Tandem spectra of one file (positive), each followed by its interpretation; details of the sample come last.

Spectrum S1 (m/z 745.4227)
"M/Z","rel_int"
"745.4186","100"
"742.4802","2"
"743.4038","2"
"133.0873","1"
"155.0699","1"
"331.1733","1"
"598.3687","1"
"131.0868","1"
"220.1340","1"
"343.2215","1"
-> Tentative composition C32H66NaO17+. This scan alone may not settle the call. RT = 2.5 min

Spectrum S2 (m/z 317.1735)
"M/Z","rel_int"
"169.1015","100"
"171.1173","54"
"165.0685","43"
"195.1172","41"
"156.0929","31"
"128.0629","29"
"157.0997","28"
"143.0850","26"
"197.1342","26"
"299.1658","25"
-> Tentative composition C19H25O4+. RT = 2.6 min

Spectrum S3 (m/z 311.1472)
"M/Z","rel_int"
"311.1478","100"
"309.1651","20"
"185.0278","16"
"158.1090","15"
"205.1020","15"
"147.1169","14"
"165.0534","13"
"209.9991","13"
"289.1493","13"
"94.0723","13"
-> Tentative composition C14H24NaO6+. Another ion of the same compound would help confirm this. RT = 3.0 min

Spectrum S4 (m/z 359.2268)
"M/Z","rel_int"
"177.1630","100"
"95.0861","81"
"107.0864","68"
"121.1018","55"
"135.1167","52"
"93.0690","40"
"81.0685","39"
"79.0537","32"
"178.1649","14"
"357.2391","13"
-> Low-mass fragments fit 135.1167 C10H15+, 121.1018 C9H13+, 107.0864 C8H11+, 95.0861 C7H11+, 93.0690 C7H9+, 79.0537 C6H7+. Formula: undetermined. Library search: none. RT = 3.9 min

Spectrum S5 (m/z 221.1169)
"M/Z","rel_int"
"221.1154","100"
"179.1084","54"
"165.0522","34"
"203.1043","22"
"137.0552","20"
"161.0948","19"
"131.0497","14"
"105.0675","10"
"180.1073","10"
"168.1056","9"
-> The ion is C13H17O3+. This scan alone may not settle the call. RT = 4.4 min

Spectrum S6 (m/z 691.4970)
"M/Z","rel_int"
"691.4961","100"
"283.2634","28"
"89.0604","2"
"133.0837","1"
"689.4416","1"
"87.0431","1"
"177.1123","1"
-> Tentative composition C35H72NaO11+. Another ion of the same compound would help confirm this. RT = 5.6 min.
Annotated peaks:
  691.4961 C35H72NaO11+ (precursor)
  283.2634 C18H35O2+
  89.0604 C4H9O2+

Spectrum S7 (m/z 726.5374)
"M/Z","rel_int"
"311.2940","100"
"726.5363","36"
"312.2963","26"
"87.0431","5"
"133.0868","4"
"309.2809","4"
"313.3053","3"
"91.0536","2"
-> Likely formula C37H72O12 ([M+NH4]+, ion C37H76NO12+). RT = 6.7 min.
Annotated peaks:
  726.5363 C37H76NO12+ (precursor)
  311.2940 C20H39O2+
  133.0868 C6H13O3+
  87.0431 C4H7O2+
Possible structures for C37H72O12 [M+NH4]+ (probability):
  CCCCCCCCCCCCCCCCCC(=O)OCCOCCOCCOCCOCCOCCOCCOCCOCCC(=O)O (30%)
  CCCCCCCCCCCCCCCCCC(=O)OCCOCCOCCOCCOCCOCCOCCOCCOCC(=O)OC (20%)
  something else (50%)

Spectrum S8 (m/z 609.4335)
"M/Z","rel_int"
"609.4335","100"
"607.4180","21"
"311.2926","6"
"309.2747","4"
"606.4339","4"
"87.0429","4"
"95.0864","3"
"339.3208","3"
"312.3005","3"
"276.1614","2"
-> Low-mass fragments fit 95.0864 C7H11+, 87.0429 C4H7O2+. Formula: undetermined. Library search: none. RT = 7.2 min

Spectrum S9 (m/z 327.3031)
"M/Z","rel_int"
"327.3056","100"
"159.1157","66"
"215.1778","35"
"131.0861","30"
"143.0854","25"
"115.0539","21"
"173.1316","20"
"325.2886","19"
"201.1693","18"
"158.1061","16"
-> Tentative composition C24H39+. This scan alone may not settle the call. RT = 7.5 min

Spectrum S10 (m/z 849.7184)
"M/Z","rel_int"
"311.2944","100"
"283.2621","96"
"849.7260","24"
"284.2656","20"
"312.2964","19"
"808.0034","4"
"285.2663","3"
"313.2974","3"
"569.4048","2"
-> Tentative composition C48H98NO10+. The selected precursor is its M+1 isotope peak. RT = 7.5 min

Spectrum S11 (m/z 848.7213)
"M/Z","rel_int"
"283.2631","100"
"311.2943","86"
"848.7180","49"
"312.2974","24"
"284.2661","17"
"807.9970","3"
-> [M+NH4]+ of C48H94O10; a weak lead is CCCCCCCCCCCCCCCCCC(=O)OCCOCCOCCOCCOCCOCCOCCOC(=O)CCCCCCCCCCCCCCC or something close to it. Likely class: Glycerolipids. RT = 7.6 min.
Annotated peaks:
  848.7180 C48H98NO10+ (precursor)
  311.2943 C20H39O2+
  283.2631 C18H35O2+
Possible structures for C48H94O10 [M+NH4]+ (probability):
  CCCCCCCCCCCCCCCCCC(=O)OCCOCCOCCOCCOCCOCCOCCOC(=O)CCCCCCCCCCCCCCC (44%)
  something else (56%)

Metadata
Sample origin: Homo sapiens
MS platform: maXis
Preparation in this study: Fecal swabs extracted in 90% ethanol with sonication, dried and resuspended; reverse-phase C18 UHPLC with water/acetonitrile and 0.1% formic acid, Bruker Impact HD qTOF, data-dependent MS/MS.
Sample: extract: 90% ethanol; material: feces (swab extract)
Data set: AMG 500 09202016
MassIVE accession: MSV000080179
